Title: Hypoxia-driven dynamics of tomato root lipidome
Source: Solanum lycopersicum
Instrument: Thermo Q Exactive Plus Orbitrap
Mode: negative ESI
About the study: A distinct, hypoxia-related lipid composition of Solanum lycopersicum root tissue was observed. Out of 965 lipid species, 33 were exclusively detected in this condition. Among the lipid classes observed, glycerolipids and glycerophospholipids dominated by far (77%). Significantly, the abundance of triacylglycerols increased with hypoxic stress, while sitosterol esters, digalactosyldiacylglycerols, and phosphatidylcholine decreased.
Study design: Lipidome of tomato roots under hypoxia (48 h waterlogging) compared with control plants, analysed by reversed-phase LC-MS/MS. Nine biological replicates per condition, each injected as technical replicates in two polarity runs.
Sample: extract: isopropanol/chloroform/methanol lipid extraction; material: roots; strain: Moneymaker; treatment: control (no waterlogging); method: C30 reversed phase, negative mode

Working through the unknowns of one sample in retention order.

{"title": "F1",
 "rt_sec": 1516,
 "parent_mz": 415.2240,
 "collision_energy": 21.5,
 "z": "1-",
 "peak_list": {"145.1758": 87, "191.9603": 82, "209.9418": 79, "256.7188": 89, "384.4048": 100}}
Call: Tentative composition C23H31N2O5-. Much of the strong signal is not assigned to this ion.

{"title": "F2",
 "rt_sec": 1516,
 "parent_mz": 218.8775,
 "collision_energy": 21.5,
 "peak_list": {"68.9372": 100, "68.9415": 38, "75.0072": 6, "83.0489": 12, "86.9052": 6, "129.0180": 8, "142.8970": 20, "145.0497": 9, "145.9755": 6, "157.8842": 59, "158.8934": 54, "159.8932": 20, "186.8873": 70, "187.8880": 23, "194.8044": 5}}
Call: Reads as inorganic or metal-containing ion.

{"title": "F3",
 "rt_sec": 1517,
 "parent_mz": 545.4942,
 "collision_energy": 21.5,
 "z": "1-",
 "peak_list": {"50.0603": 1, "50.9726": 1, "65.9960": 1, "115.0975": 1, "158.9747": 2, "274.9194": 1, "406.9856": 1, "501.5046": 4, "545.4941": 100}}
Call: Tentative composition C36H65O3-.
